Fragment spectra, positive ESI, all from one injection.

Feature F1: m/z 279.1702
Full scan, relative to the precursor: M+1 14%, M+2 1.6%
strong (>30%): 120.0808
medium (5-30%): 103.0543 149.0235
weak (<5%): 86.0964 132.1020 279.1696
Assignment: Tentatively H-Phe-Leu-OH, CC(C)CC(NC(=O)C(N)Cc1ccccc1)C(=O)O or a related isomer (C15H22N2O3, [M+H]+). Likely class: Carboxylic acids and derivatives. (p = 0.53). Observed at 4.9 min. CE 40.
Peaks:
279.1696 C15H23N2O3+ precursor
149.0235 C8H5O3+
120.0808 C8H10N+
103.0543 C8H7+

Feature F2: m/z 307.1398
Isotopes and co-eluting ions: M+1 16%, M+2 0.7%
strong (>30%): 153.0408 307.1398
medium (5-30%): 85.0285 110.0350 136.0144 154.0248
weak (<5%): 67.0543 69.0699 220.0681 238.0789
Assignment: Candidate ion formulas, none certain: C14H19N4O4+ (score 0.57, explains 83%). The first would be C14H18N4O4 as [M+H]+. Under C14H19N4O4+: assigned ions: 154.0248 C5H4N3O3+, 153.0408 C5H5N4O2+, 110.0350 C4H4N3O+, 85.0285 C4H5O2+, 67.0543 C5H7+. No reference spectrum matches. Observed at 4.9 min. CE 40.

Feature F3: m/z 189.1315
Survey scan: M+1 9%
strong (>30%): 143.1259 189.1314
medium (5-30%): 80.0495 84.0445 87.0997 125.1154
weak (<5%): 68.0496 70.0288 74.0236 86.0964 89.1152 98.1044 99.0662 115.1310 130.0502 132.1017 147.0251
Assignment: Neutral losses: CH2O2 to 143.1259, CH2O2 + H2O to 125.1154. Formula: undetermined. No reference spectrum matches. Observed at 5.0 min. CE 40.

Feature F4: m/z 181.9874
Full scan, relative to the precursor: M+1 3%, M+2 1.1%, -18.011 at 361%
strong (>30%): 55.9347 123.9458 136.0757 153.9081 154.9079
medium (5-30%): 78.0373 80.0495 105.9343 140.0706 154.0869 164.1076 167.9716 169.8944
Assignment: Likely inorganic or metal-containing ion. (p = 0.80). Observed at 5.1 min. CE 40.

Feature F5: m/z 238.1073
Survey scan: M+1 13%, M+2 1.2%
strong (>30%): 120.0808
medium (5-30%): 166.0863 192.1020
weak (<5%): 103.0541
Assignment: Tentatively N-lactoyl-phenylalanine, CC(O)C(=O)NC(Cc1ccccc1)C(=O)O (C12H15NO4, [M+H]+). Likely class: Carboxylic acids and derivatives. (p = 0.59). Observed at 5.2 min. CE 40.
Candidates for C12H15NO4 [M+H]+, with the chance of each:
N-lactoyl-phenylalanine, CC(O)C(=O)NC(Cc1ccccc1)C(=O)O 59%
3-hydroxypropionyl phenylalanine, O=C(CCO)NC(Cc1ccccc1)C(=O)O 7%
none of these 34%
Peaks:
192.1020 C11H14NO2+
166.0863 C9H12NO2+
120.0808 C8H10N+
103.0541 C8H7+

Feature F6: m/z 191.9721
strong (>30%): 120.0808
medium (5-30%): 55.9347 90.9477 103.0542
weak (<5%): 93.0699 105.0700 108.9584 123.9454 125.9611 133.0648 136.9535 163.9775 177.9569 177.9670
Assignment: Likely inorganic or metal-containing ion. This scan alone may not settle the call. (p = 0.78) The spectrum may be mixed. Observed at 5.3 min. CE 40.

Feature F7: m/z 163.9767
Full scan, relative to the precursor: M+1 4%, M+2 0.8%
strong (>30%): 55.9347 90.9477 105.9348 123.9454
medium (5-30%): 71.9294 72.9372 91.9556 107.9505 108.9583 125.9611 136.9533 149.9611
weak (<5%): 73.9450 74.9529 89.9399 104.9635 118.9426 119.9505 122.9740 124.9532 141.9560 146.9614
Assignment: Likely inorganic or metal-containing ion. (p = 0.80). Observed at 5.4 min. CE 40.

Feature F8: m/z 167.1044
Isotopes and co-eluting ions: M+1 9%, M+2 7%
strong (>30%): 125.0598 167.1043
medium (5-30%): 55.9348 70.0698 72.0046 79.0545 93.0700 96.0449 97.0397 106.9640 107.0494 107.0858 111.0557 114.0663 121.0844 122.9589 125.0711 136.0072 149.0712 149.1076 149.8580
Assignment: Low-mass fragments fit 125.0711 C6H9N2O+, 111.0557 C5H7N2O+, 107.0494 C7H7O+, 97.0397 C4H5N2O+, 96.0449 C5H6NO+, 93.0700 C7H9+. Formula: undetermined. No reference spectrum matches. Observed at 5.4 min. CE 40.

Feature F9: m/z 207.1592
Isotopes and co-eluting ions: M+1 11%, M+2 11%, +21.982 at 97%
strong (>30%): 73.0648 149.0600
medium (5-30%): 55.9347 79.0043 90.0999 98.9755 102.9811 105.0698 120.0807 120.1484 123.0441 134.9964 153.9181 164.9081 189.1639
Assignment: Low-mass fragments fit 120.0807 C8H10N+, 73.0648 C4H9O+. Formula: undetermined. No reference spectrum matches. Observed at 5.5 min. CE 40.

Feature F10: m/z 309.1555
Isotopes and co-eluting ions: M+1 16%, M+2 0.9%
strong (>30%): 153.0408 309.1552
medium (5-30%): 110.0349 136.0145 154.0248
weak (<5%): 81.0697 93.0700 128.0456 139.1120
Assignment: Candidate ion formulas, none certain: C14H21N4O4+ (score 0.86, explains 82%). The first would be C14H20N4O4 as [M+H]+. Under C14H21N4O4+: assigned ions: 154.0248 C5H4N3O3+, 153.0408 C5H5N4O2+, 110.0349 C4H4N3O+. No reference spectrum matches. Observed at 5.6 min. CE 40.

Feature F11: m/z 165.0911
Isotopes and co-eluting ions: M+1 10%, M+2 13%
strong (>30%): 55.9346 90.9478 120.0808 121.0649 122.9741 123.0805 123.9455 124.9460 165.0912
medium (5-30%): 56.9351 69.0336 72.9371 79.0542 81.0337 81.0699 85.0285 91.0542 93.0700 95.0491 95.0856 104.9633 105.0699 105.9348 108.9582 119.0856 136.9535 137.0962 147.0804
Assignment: Neutral losses: CO to 137.0962, C2H2O to 123.0805, CH2O2 to 119.0856, C2H4O2 to 105.0699. Low-mass fragments fit 137.0962 C9H13O+, 123.0805 C8H11O+, 121.0649 C8H9O+, 120.0808 C8H10N+, 119.0856 C9H11+, 105.0699 C8H9+, 95.0856 C7H11+, 95.0491 C6H7O+, 93.0700 C7H9+, 91.0542 C7H7+, 85.0285 C4H5O2+, 81.0699 C6H9+, 81.0337 C5H5O+, 79.0542 C6H7+, 69.0336 C4H5O+. Commonly read as 120.0808 (phenylalanine immonium), 91.0542 (benzyl or tropylium), though other structures fit. Formula: undetermined. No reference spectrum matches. Observed at 5.6 min. CE 40.

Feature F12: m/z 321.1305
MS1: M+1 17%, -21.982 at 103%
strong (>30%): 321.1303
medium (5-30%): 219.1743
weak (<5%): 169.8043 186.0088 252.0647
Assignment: Ion formula C15H22NaO6+; adduct and structure open. This ion alone may not settle the call. Observed at 5.6 min. CE 40.

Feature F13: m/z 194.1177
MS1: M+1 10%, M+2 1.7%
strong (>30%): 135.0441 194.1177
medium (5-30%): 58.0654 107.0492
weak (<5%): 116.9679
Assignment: Tentatively (4-carboxyphenyl)methyl-trimethylazanium, C[N+](C)(C)Cc1ccc(C(=O)O)cc1 (C11H16NO2, [M]+). (p = 0.57). Observed at 5.6 min. CE 40.
Candidates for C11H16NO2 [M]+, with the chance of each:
(4-carboxyphenyl)methyl-trimethylazanium, C[N+](C)(C)Cc1ccc(C(=O)O)cc1 57%
(3-carboxyphenyl)methyl-trimethylazanium, C[N+](C)(C)Cc1cccc(C(=O)O)c1 6%
none of these 37%
Peaks:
194.1177 C11H16NO2+ precursor
135.0441 C8H7O2+
107.0492 C7H7O+
58.0654 C3H8N+

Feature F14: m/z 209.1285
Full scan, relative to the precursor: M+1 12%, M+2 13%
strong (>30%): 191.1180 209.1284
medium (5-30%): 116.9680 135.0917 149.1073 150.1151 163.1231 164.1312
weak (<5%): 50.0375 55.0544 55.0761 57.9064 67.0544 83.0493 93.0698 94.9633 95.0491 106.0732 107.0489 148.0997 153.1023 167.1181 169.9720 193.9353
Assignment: Ion formula probably C11H17N2O2+. The call may need more than this one scan. (p = 0.84). Observed at 5.7 min. CE 40.
Peaks:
209.1284 C11H17N2O2+ precursor
191.1180 C11H15N2O+
164.1312 C10H16N2+•
163.1231 C10H15N2+
153.1023 C8H13N2O+
150.1151 C9H14N2+•
149.1073 C9H13N2+
135.0917 C8H11N2+
107.0489 C7H7O+
93.0698 C7H9+
67.0544 C5H7+

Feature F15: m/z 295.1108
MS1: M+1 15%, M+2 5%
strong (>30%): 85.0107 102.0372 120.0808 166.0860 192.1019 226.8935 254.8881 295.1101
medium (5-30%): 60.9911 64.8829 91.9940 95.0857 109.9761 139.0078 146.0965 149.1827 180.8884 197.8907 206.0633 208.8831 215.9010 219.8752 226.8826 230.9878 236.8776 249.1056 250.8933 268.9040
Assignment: Ion C14H19N2O3S+, likely [M+H]+ of C14H18N2O3S; structure open. Likely class: Carboxylic acids and derivatives. (p = 0.85). Observed at 5.7 min. CE 40.
Candidates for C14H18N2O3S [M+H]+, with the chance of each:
CC1NC(C(=O)NC(Cc2ccccc2)C(=O)O)CS1 20%
none of these 80%
Peaks:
295.1101 C14H19N2O3S+ precursor
249.1056 C13H17N2OS+
206.0633 C11H12NOS+
192.1019 C11H14NO2+
166.0860 C9H12NO2+
146.0965 C10H12N+
120.0808 C8H10N+
102.0372 C4H8NS+
95.0857 C7H11+
85.0107 C4H5S+
60.9911 CHO3+

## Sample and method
Species: Homo sapiens
Instrument: Thermo Q Exactive HF-X Orbitrap
Method: reversed phase C18, positive mode
Treatment: beta-glucan
Material: monocytes (cultured cells)
Sample metadata: chromatography: Reversed phase; ACQUITY UPLC BEH C18 (100 x 2.1mm,1.7um); sample source: Cultured cells
Project: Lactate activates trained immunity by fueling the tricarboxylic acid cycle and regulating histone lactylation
